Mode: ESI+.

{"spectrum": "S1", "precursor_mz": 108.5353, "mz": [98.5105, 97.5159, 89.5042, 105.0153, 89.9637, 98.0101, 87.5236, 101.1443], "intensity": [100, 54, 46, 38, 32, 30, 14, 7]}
Reads as inorganic or metal-containing ion. This scan alone may not settle the call. Confidence 0.59. RT 1.3 min.

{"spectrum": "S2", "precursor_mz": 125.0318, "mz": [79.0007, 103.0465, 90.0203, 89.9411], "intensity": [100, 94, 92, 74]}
Best ion formula, uncertain: C3H6N2NaO2+. Another ion of the same compound would help confirm this. Some main peaks are unassigned, so the spectrum may be mixed. RT 1.3 min.

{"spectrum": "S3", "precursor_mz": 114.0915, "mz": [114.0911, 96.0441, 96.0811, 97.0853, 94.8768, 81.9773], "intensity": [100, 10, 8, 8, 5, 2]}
Ion C6H12NO+, likely [M+H]+ of C6H11NO; structure open. RT 1.4 min.

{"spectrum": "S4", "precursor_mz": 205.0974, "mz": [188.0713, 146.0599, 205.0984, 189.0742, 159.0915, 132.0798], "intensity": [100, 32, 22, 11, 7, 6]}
[M+H]+ of C11H12N2O2, probably Tryptophan, NC(Cc1c[nH]c2ccccc12)C(=O)O. This scan alone may not settle the call. Confidence 0.87. RT 1.4 min.
Annotated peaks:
- 205.0984 precursor
- 188.0713 C11H10NO2+ (NH3 lost)
- 159.0915 C10H11N2+ tryptophan immonium
- 146.0599 C9H8NO+ (C2H5NO lost)
- 132.0798 C9H10N+ (C2H3NO2 lost)
Chance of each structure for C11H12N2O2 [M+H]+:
- Tryptophan, NC(Cc1c[nH]c2ccccc12)C(=O)O: 87%
- none of these: 13%

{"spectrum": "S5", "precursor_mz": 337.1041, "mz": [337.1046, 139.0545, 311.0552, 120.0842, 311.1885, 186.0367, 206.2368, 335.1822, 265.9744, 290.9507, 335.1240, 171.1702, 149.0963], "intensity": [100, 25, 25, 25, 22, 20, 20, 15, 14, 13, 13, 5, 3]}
Best ion formula, uncertain: C18H18NaO5+. Another ion of the same compound would help confirm this. Some main peaks are unassigned, so the spectrum may be mixed. RT 1.5 min.

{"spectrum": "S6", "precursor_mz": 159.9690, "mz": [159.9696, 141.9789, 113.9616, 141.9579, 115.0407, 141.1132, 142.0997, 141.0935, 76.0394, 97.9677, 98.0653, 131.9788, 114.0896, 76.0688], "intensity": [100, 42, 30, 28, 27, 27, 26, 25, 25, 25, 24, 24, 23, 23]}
Best ion formula, uncertain: C4H2NO4S+. This scan alone may not settle the call. Some main peaks are unassigned, so the spectrum may be mixed. RT 1.5 min.

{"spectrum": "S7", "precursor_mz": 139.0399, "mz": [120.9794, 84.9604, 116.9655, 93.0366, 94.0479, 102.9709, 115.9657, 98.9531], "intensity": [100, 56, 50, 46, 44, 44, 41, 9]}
Best ion formula, uncertain: C7H7O3+. This scan alone may not settle the call. Some main peaks are unassigned, so the spectrum may be mixed. RT 1.5 min.

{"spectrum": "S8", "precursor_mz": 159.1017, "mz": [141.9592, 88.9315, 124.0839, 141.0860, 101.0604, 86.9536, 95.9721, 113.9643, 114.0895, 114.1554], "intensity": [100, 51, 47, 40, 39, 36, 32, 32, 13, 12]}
Best ion formula, uncertain: C8H15O3+. This scan alone may not settle the call. Some main peaks are unassigned, so the spectrum may be mixed. RT 1.6 min.

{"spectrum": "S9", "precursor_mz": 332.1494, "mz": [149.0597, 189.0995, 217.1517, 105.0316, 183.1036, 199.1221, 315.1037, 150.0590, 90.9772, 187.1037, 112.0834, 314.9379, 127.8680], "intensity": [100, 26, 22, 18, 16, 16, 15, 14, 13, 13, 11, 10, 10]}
Best ion formula, uncertain: C18H22NO5+. RT 1.6 min.

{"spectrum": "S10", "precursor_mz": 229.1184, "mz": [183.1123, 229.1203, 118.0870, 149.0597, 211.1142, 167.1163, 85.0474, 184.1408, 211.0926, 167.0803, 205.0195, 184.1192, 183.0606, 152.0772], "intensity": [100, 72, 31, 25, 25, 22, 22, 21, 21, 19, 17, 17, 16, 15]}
Ion C10H17N2O4+, likely [M+H]+ of C10H16N2O4; structure open. Confidence 0.70. RT 1.6 min.
Annotated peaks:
- 229.1203 precursor
- 183.1123 C9H15N2O2+ (CH2O2 lost)
- 167.1163 C9H15N2O+ (CH2O3 lost)
- 167.0803 C8H11N2O2+ (C2H6O2 lost)
- 149.0597 C9H9O2+ (CH8N2O2 lost)
- 118.0870 C5H12NO2+
Chance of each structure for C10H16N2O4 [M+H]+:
- Pyroglutamylvaline, CC(C)C(NC(=O)C1CCC(=O)N1)C(=O)O: 43%
- none of these: 57%

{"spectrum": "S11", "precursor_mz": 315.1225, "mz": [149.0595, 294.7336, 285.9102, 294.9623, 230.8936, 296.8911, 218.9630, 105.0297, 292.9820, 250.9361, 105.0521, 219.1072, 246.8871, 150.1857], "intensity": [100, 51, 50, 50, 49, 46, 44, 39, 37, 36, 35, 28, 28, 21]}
Best ion formula, uncertain: C18H19O5+. This scan alone may not settle the call. Some main peaks are unassigned, so the spectrum may be mixed. RT 1.7 min.

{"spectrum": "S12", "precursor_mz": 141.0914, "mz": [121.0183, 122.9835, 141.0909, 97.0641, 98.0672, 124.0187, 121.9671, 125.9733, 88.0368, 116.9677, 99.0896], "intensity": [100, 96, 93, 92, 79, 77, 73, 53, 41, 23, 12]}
Best ion formula, uncertain: C8H13O2+. This scan alone may not settle the call. Some main peaks are unassigned, so the spectrum may be mixed. RT 1.8 min.

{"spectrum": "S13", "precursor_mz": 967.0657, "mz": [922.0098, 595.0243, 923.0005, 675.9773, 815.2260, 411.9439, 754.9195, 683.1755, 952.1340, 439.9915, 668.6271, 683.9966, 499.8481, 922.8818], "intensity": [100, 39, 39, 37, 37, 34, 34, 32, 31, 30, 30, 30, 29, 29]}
Neutral losses: C2H7N to 922.0098. No confident formula. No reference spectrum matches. RT 1.9 min.

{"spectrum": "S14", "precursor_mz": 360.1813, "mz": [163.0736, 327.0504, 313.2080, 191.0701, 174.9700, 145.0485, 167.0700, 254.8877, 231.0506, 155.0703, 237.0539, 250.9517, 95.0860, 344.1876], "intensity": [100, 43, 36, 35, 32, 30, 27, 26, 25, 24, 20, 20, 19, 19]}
Best ion formula, uncertain: C20H26NO5+. This scan alone may not settle the call. Some main peaks are unassigned, so the spectrum may be mixed. RT 1.9 min.

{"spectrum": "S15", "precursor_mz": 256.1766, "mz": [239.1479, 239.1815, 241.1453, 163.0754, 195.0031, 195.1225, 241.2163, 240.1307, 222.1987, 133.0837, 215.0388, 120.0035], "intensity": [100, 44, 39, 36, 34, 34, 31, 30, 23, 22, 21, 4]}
Ion formula C10H26NO6+; adduct and structure open. This scan alone may not settle the call. Some main peaks are unassigned, so the spectrum may be mixed. RT 1.9 min.

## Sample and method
Organism: Homo sapiens
Mass spectrometer: maXis
Time: week 9
Treatment: personal products resumed
Method: C18 positive ESI, maXis Q-TOF
Material: skin swab, Foot
Clinical group: healthy
Study: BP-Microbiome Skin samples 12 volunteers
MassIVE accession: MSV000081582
